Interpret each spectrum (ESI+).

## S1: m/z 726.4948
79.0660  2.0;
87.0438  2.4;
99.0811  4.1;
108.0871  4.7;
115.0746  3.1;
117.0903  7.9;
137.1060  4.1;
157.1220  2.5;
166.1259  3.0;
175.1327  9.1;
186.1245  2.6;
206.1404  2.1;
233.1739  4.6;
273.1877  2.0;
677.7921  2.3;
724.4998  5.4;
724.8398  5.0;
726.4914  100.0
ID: By mass alone: 157.1220 C9H17O2+, 87.0438 C4H7O2+. RT = 9.3 min

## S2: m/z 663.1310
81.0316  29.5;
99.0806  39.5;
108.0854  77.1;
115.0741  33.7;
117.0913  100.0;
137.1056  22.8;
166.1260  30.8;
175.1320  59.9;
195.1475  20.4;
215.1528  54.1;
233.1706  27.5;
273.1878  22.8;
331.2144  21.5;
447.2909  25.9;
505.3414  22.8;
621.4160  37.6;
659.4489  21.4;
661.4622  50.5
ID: By mass alone: 117.0913 C6H13O2+, 99.0806 C6H11O+. RT = 9.2 min

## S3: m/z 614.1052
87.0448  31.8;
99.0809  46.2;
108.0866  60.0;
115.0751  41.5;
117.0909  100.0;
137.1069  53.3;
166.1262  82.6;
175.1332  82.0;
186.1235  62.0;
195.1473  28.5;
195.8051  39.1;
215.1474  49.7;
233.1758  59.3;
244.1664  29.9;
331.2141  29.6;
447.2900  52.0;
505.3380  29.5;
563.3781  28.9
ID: By mass alone: 137.1069 C8H13N2+, 117.0909 C6H13O2+, 115.0751 C6H11O2+, 99.0809 C6H11O+. RT = 9.1 min

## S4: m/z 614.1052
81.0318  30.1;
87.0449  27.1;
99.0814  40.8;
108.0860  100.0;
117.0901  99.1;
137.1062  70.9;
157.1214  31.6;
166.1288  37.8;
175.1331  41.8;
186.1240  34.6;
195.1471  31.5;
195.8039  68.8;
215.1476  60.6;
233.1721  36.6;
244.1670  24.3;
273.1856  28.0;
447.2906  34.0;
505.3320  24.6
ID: No annotation. RT = 9.1 min

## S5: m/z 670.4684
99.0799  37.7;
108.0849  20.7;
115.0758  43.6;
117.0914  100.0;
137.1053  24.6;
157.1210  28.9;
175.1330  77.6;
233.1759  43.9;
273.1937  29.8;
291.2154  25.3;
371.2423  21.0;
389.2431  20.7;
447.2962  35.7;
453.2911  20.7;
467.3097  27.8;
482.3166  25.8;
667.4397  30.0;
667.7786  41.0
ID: By mass alone: 117.0914 C6H13O2+, 115.0758 C6H11O2+. RT = 9.2 min

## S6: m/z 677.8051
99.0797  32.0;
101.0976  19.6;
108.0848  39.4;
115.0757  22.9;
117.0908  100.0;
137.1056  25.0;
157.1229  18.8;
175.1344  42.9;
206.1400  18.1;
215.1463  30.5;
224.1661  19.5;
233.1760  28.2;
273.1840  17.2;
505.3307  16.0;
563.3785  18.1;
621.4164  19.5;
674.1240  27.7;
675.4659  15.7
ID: By mass alone: 117.0908 C6H13O2+, 115.0757 C6H11O2+. RT = 9.1 min

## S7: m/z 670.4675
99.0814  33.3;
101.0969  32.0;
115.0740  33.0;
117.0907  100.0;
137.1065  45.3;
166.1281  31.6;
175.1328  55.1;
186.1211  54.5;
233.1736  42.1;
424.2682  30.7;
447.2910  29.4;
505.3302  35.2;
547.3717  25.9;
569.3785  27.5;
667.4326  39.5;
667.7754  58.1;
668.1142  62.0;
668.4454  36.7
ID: By mass alone: 137.1065 C8H13N2+, 117.0907 C6H13O2+. RT = 9.2 min

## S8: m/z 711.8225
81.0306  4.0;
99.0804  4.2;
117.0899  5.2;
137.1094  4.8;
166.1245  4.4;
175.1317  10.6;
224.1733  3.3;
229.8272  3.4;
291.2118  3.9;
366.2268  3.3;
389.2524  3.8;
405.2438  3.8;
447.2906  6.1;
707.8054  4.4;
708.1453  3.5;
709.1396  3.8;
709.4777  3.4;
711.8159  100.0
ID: By mass alone: 99.0804 C6H11O+. RT = 9.2 min

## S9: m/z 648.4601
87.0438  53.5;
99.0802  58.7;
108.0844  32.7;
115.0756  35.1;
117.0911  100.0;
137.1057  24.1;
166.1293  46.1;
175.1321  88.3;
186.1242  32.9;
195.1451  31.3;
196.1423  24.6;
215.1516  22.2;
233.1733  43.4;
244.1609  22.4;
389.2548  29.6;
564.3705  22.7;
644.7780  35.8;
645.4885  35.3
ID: By mass alone: 117.0911 C6H13O2+, 115.0756 C6H11O2+, 99.0802 C6H11O+, 87.0438 C4H7O2+. RT = 9.2 min

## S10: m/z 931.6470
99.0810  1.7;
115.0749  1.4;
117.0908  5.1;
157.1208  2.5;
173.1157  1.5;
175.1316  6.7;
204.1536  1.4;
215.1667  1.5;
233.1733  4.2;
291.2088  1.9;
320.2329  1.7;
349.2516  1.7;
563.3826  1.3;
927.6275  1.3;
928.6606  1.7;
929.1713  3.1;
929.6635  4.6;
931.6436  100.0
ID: By mass alone: 117.0908 C6H13O2+, 115.0749 C6H11O2+. RT = 9.1 min

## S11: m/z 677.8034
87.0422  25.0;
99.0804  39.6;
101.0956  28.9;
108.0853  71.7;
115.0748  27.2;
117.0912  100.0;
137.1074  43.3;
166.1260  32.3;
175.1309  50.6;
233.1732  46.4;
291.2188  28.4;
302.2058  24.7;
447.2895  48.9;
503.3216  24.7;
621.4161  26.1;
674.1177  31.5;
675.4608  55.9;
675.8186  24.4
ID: By mass alone: 137.1074 C8H13N2+, 117.0912 C6H13O2+, 99.0804 C6H11O+. RT = 9.1 min

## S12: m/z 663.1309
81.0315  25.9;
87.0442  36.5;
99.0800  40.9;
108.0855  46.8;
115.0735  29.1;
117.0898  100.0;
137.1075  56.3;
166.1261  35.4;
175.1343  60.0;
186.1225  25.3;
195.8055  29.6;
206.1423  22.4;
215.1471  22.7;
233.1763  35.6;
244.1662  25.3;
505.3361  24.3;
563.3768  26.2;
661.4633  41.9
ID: By mass alone: 137.1075 C8H13N2+, 87.0442 C4H7O2+. RT = 9.2 min

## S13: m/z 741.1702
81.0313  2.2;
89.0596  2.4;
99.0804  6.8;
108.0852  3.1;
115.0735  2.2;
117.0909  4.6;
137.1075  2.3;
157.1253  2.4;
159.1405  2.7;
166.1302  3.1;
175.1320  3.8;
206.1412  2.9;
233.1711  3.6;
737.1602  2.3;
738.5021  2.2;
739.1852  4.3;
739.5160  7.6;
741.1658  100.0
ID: By mass alone: 137.1075 C8H13N2+, 117.0909 C6H13O2+, 99.0804 C6H11O+, 89.0596 C4H9O2+. RT = 9.2 min

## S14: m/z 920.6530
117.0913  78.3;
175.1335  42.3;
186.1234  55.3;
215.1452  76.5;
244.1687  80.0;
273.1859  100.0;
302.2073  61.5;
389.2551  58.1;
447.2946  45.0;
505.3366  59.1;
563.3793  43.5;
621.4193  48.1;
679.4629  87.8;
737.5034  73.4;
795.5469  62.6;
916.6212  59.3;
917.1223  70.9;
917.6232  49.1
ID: By mass alone: 117.0913 C6H13O2+. RT = 9.1 min

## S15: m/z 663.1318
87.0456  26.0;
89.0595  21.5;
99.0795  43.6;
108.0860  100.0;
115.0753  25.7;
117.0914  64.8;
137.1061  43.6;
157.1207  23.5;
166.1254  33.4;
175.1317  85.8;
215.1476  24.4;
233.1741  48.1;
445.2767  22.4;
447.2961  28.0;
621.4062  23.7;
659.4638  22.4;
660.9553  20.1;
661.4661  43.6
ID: By mass alone: 117.0914 C6H13O2+, 115.0753 C6H11O2+, 89.0595 C4H9O2+. RT = 9.2 min

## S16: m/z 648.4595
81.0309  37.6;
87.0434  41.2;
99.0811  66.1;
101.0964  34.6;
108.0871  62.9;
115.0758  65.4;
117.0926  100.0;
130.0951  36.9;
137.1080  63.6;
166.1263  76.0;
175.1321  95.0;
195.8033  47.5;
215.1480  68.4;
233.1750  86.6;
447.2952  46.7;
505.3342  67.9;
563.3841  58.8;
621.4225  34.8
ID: By mass alone: 115.0758 C6H11O2+, 101.0964 C6H13O+, 87.0434 C4H7O2+. RT = 9.2 min

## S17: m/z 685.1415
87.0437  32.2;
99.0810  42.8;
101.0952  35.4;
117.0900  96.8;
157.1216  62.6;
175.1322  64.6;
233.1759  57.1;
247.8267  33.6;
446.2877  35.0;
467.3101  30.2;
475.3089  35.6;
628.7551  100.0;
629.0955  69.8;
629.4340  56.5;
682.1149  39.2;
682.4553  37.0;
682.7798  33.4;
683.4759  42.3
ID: By mass alone: 99.0810 C6H11O+, 87.0437 C4H7O2+. RT = 9.2 min

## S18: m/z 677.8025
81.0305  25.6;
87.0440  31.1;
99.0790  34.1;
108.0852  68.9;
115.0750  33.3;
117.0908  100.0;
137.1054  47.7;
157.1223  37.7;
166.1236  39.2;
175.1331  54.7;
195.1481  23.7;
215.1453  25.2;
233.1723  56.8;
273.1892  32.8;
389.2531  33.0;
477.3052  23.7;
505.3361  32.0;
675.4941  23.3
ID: By mass alone: 157.1223 C9H17O2+, 117.0908 C6H13O2+, 115.0750 C6H11O2+, 87.0440 C4H7O2+. RT = 9.1 min

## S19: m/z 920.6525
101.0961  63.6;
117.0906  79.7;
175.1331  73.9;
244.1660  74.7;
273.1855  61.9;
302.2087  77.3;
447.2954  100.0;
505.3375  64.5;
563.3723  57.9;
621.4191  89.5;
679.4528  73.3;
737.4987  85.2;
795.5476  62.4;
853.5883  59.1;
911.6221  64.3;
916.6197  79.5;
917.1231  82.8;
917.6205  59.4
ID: By mass alone: 117.0906 C6H13O2+, 101.0961 C6H13O+. RT = 9.2 min

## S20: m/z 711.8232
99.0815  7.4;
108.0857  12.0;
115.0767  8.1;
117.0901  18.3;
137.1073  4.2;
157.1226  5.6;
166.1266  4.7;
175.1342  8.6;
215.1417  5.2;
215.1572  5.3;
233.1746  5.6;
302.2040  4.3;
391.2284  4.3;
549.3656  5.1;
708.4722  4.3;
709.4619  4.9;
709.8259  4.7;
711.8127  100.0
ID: By mass alone: 157.1226 C9H17O2+, 137.1073 C8H13N2+. RT = 9.3 min

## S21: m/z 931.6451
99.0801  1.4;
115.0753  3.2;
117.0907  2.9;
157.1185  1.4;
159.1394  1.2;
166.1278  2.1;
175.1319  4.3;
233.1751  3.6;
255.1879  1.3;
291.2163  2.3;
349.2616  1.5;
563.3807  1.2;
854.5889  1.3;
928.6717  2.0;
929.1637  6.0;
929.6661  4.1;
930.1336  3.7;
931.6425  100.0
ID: By mass alone: 117.0907 C6H13O2+, 115.0753 C6H11O2+, 99.0801 C6H11O+. RT = 9.1 min

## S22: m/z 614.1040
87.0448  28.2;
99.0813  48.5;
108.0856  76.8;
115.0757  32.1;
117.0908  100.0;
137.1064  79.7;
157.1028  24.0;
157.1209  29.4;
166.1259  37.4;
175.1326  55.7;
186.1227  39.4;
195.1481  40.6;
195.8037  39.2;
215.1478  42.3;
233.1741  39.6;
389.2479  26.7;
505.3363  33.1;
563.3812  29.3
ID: By mass alone: 137.1064 C8H13N2+, 117.0908 C6H13O2+, 115.0757 C6H11O2+. RT = 9.1 min

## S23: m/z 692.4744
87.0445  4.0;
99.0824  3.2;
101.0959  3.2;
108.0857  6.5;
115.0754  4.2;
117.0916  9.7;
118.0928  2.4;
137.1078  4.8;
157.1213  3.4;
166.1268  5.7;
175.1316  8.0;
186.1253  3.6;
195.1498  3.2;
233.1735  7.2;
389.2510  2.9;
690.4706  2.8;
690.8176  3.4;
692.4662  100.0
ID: By mass alone: 115.0754 C6H11O2+, 101.0959 C6H13O+, 87.0445 C4H7O2+. RT = 9.1 min

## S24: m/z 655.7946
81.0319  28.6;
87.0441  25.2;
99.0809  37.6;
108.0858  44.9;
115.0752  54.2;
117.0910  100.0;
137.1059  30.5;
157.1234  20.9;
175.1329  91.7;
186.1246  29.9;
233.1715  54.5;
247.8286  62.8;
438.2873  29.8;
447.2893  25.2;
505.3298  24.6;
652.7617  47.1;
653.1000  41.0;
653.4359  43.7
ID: By mass alone: 117.0910 C6H13O2+, 115.0752 C6H11O2+, 99.0809 C6H11O+, 87.0441 C4H7O2+. RT = 9.2 min

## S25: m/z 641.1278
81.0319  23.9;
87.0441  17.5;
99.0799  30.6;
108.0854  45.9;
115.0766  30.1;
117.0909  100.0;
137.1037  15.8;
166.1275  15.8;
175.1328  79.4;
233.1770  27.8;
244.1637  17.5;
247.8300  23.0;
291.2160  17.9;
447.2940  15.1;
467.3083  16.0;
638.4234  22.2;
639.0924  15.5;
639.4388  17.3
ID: By mass alone: 117.0909 C6H13O2+, 87.0441 C4H7O2+. RT = 9.2 min
